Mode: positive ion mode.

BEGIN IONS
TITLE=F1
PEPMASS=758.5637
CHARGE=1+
184.0714 100 C5H15NO4P+
124.9978 12 C2H6O4P+
END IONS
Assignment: Likely the lipid PC 34:2 (C42H80NO8P, [M+H]+). Confidence 0.82. Elutes at 11.3 min. Energy setting: 58.

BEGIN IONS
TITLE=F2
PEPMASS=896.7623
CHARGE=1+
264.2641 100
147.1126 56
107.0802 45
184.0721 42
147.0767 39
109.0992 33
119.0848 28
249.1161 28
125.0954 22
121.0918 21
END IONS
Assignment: Fragments with one fitting formula: 125.0954 C8H13O+, 119.0848 C9H11+, 109.0992 C8H13+, 107.0802 C3H11N2O2+. Elutes at 11.9 min. Energy setting: 69.

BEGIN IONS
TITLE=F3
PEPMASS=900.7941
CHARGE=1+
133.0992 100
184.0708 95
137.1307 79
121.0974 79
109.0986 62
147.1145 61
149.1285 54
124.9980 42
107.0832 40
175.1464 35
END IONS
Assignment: Fragments with one fitting formula: 147.1145 C11H15+, 137.1307 C10H17+, 133.0992 C10H13+. Elutes at 11.8 min. Energy setting: 69.6.

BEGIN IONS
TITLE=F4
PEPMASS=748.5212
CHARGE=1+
184.0711 100 C5H15NO4P+
185.0732 28
124.9975 25 C2H6O4P+
105.0673 19
166.0588 13
117.0678 8 C9H9+
266.2781 8
109.0992 7 C8H13+
119.0829 6
107.0839 6 C8H11+
END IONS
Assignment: Ion formula probably C43H75NO7P+. Class: Glycerophospholipids. Confidence 0.71. Elutes at 10.9 min. Energy setting: 57.

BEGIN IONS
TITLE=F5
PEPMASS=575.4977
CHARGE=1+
109.0992 100 C8H13+
107.0832 90
121.0999 67 C9H13+
137.1304 51 C10H17+
111.0796 46 C7H11O+
123.1133 43
139.1079 39
111.1161 31 C8H15+
161.1295 27
181.1239 26
END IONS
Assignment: Ion formula probably C37H67O4+. This scan alone may not settle the call. Confidence 0.79. Elutes at 11.9 min. Energy setting: 44.

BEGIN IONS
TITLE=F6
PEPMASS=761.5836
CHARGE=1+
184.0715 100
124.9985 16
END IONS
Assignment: Likely the lipid PC 34:1 (C42H82NO8P, [M+H]+). The selected precursor is its M+1 isotope peak. Confidence 0.81. Elutes at 11.6 min. Energy setting: 58.

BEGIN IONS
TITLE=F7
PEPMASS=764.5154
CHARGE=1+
184.0714 100 C5H15NO4P+
185.0751 33
124.9977 15 C2H6O4P+
186.0751 14
187.0779 8
104.1054 7 C5H14NO+
131.0859 6
END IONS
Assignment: Composition C43H75NO8P+; not identified further. Class: Glycerophospholipids. This scan alone may not settle the call. Confidence 0.91. Elutes at 10.9 min. Energy setting: 58.7.

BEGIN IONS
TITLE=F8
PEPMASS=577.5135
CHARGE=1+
121.0998 100 C9H13+
109.0992 87 C8H13+
105.0703 33
135.1133 31
123.1188 27
107.0849 26 C8H11+
112.0841 17
110.1022 15
147.1123 12
163.1455 10 C12H19+
END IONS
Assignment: Ion formula probably C37H69O4+. Confidence 0.84. Elutes at 11.9 min. Energy setting: 44.

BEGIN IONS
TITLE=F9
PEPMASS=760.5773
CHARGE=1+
184.0713 100 C5H15NO4P+
124.9983 18 C2H6O4P+
END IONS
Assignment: C42H83NO8P+; most likely C42H82NO8P as [M+H]+. No structure assigned. Class: Glycerophospholipids. Confidence 0.98. Elutes at 12.3 min. Energy setting: 58.

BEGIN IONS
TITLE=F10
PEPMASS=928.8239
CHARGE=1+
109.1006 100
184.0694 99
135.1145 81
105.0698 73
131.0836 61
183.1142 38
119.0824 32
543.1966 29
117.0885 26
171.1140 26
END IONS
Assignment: Fragments with one fitting formula: 135.1145 C10H15+, 131.0836 C10H11+, 109.1006 C8H13+. Elutes at 12.1 min. Energy setting: 72.

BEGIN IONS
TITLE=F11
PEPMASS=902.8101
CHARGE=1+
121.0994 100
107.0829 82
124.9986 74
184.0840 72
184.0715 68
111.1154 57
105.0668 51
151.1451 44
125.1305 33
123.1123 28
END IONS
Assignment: Fragments with one fitting formula: 125.1305 C9H17+, 121.0994 C9H13+, 111.1154 C8H15+. Elutes at 11.9 min. Energy setting: 70.

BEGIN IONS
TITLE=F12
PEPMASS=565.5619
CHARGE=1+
310.3068 100 C20H40NO+
282.2761 82 C18H36NO+
283.2761 11
104.1046 10
184.0686 8
311.3087 7
281.2901 6 C18H37N2+
155.0683 4
309.3220 4 C20H41N2+
END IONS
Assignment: Likely N-[2-(hexadecanoylamino)ethyl]octadecanamide, CCCCCCCCCCCCCCCCCC(=O)NCCNC(=O)CCCCCCCCCCCCCCC or a close isomer (C36H72N2O2, [M+H]+). Confidence 0.71. Elutes at 10.9 min. Energy setting: 43.
Chance of each structure for C36H72N2O2 [M+H]+: N-[2-(hexadecanoylamino)ethyl]octadecanamide, CCCCCCCCCCCCCCCCCC(=O)NCCNC(=O)CCCCCCCCCCCCCCC, p=0.71; something else, p=0.29

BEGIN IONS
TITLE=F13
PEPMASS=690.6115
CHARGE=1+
109.0999 100 C8H13+
135.1160 99 C10H15+
147.1135 67
119.0833 58 C9H11+
133.0995 57 C10H13+
175.1468 56 C13H19+
161.1289 45
149.1286 33
105.0668 28
369.3483 27 C27H45+
END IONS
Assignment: Ion formula probably C47H80NO2+. Confidence 0.84. Elutes at 12.4 min. Energy setting: 53.

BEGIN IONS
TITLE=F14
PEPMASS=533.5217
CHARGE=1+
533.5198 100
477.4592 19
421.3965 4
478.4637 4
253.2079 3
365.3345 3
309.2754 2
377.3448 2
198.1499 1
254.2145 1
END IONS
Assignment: Precursor loses C4H8 to 477.4592. Tentative formulas, best first: C36H69O2+ (37% of fragment height). Elutes at 11.6 min. Energy setting: 40.

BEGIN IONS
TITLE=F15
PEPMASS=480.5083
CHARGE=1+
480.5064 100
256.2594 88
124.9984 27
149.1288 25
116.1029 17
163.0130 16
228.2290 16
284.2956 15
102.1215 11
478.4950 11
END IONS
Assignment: C32H66NO+; most likely C32H65NO as [M+H]+. No structure assigned. Elutes at 11.0 min. Energy setting: 36.

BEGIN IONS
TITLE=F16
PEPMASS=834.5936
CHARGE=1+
184.0708 100 C5H15NO4P+
124.9981 28 C2H6O4P+
185.0743 4
END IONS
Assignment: Likely the lipid PC 40:6 (C48H84NO8P, [M+H]+). Confidence 0.85. Elutes at 11.2 min. Energy setting: 64.3.

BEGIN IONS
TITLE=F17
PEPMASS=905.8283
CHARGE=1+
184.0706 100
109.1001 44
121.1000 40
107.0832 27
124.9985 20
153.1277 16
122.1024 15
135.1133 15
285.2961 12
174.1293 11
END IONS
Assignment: Fragments with one fitting formula: 121.1000 C9H13+, 109.1001 C8H13+. Elutes at 12.0 min. Energy setting: 70.

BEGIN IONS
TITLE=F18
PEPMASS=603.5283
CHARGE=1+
109.0997 100 C8H13+
121.0995 60 C9H13+
107.0842 48 C8H11+
123.1148 25 C9H15+
163.1447 20
151.1468 17 C11H19+
135.1170 15
112.1176 12
105.0673 11
137.1312 9 C10H17+
END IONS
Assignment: Ion formula probably C39H71O4+. Confidence 0.51. Elutes at 12.0 min. Energy setting: 46.

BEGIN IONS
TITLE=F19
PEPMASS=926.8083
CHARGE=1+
109.0997 100 C8H13+
133.0992 75 C10H13+
119.0848 59 C9H11+
315.2625 57
105.0673 55
145.1078 46
117.0673 45
135.1155 32 C10H15+
123.1126 31
171.1140 29 C13H15+
END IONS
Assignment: Composition C59H108NO6+; not identified further. Class: Glycerolipids. This scan alone may not settle the call. Confidence 0.98. Elutes at 12.0 min. Energy setting: 72.

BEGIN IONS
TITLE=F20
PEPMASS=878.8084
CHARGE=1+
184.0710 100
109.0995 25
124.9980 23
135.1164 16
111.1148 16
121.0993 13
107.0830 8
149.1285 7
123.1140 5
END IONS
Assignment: Fragments with one fitting formula: 121.0993 C9H13+, 111.1148 C8H15+, 109.0995 C8H13+. Elutes at 12.1 min. Energy setting: 68.

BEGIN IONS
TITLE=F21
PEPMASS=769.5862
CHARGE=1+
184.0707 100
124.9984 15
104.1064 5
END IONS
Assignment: Likely the lipid PC O-36:4 (C44H82NO7P, [M+H]+). The selected precursor is its M+1 isotope peak. Confidence 0.85. Elutes at 11.5 min. Energy setting: 59.1.

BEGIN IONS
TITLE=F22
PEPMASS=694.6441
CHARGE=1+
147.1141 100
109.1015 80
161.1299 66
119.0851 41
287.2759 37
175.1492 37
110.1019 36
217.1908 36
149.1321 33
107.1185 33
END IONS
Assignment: Ion formula probably C47H84NO2+. This scan alone may not settle the call. Some main peaks are unassigned, so the spectrum may be mixed. Elutes at 12.1 min. Energy setting: 53.

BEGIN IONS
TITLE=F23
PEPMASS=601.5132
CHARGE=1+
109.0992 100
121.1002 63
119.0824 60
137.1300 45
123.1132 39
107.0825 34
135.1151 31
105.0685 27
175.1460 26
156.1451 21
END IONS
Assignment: Ion formula probably C39H69O4+. Elutes at 11.9 min. Energy setting: 46.

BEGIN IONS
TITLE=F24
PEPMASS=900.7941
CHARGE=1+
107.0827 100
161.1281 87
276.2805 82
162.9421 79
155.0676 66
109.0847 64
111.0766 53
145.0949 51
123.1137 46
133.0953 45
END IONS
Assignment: Composition C57H106NO6+; not identified further. Some main peaks are unassigned, so the spectrum may be mixed. Elutes at 12.3 min. Energy setting: 69.6.

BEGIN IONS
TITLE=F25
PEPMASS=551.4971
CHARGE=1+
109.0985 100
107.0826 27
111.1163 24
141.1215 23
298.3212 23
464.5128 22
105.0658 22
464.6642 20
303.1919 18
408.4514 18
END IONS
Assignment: Ion formula probably C35H67O4+. Some main peaks are unassigned, so the spectrum may be mixed. Elutes at 12.0 min. Energy setting: 42.

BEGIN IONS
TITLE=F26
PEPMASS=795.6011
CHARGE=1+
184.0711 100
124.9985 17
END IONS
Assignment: Likely the lipid PC O-38:5 (C46H84NO7P, [M+H]+). The selected precursor is its M+1 isotope peak. Confidence 0.89. Elutes at 11.1 min. Energy setting: 61.

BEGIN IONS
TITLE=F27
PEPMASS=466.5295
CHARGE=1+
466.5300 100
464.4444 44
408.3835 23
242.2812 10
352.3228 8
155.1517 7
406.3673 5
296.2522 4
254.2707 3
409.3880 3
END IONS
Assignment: Ion formula probably C32H68N+. This scan alone may not settle the call. Elutes at 11.2 min. Energy setting: 35.

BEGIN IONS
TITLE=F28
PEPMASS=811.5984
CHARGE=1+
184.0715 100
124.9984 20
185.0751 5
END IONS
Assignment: Lipid PC 38:4 (C46H84NO8P, [M+H]+); chains and positions are not fixed. The selected precursor is its M+1 isotope peak. Confidence 0.91. Elutes at 11.1 min. Energy setting: 62.

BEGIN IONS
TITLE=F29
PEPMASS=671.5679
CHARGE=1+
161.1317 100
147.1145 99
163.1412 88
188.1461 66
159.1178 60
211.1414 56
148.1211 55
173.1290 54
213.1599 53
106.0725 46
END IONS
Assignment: Composition C45H76NaO2+; not identified further. Another ion of the same compound would help confirm this. Elutes at 11.9 min. Energy setting: 51.

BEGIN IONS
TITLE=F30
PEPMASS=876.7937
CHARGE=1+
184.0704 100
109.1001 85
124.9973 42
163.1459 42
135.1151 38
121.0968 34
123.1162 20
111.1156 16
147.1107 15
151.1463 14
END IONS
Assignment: Fragments with one fitting formula: 163.1459 C12H19+, 151.1463 C11H19+, 147.1107 C6H15N2O2+, 135.1151 C10H15+, 123.1162 C9H15+, 111.1156 C8H15+, 109.1001 C8H13+. Elutes at 12.3 min. Energy setting: 68.

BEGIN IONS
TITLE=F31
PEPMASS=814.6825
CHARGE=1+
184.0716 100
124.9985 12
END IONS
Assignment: Lipid SM 42:2;O2 (C47H93N2O6P, [M+H]+); chains and positions are not fixed. The selected precursor is its M+1 isotope peak. Confidence 0.93. Elutes at 12.0 min. Energy setting: 63.

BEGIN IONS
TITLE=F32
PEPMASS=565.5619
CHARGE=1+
282.2753 100 C18H36NO+
310.3066 98 C20H40NO+
309.3227 9 C20H41N2+
283.2776 8
281.2921 8 C18H37N2+
END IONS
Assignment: Likely N-[2-(hexadecanoylamino)ethyl]octadecanamide, CCCCCCCCCCCCCCCCCC(=O)NCCNC(=O)CCCCCCCCCCCCCCC or a close isomer (C36H72N2O2, [M+H]+). Confidence 0.72. Elutes at 12.2 min. Energy setting: 43.
Chance of each structure for C36H72N2O2 [M+H]+: N-[2-(hexadecanoylamino)ethyl]octadecanamide, CCCCCCCCCCCCCCCCCC(=O)NCCNC(=O)CCCCCCCCCCCCCCC, p=0.72; something else, p=0.28

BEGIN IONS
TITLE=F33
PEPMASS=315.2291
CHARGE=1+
109.0632 100 C7H9O+
315.2282 21 C21H31O2+ precursor
297.2155 11
110.0657 8
119.0818 8
123.0793 7 C8H11O+
159.1139 7
147.1134 6
105.0668 6
121.0996 6 C9H13+
END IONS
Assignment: Tentatively progesterone, CC(=O)C1CCC2C3CCC4=CC(=O)CCC4(C)C3CCC12C or a related isomer (C21H30O2, [M+H]+). Class: Steroids and steroid derivatives. This scan alone may not settle the call. Confidence 0.67. Elutes at 12.4 min. Energy setting: 23.
Chance of each structure for C21H30O2 [M+H]+: progesterone, CC(=O)C1CCC2C3CCC4=CC(=O)CCC4(C)C3CCC12C, p=0.47; CC(=O)C1CCC2C1CCC1(C)C2CCC2=CC(=O)CCC21C, p=0.14; C=C1CCC(O)CC1=CC=C1CCCC2(C)C(C(C)=O)CCC12, p=0.09; CC(C)C12CCC3C(CCC4=CC(=O)CCC43C)C1CCC2=O, p=0.05; CC(=O)C1CCC2C3CCC4=CCC(=O)CC4(C)C3CCC12C, p=0.03; something else, p=0.22

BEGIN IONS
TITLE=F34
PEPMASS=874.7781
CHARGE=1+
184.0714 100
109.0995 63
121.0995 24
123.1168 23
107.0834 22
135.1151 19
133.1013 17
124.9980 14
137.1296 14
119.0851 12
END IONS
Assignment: Fragments with one fitting formula: 135.1151 C10H15+, 121.0995 C9H13+, 119.0851 C9H11+, 109.0995 C8H13+, 107.0834 C8H11+. Elutes at 11.8 min. Energy setting: 68.

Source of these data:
Organism: Homo sapiens
Mass spectrometer: Agilent 6550 QTOF
Method: RPLC positive mode
Material: follicular fluid
This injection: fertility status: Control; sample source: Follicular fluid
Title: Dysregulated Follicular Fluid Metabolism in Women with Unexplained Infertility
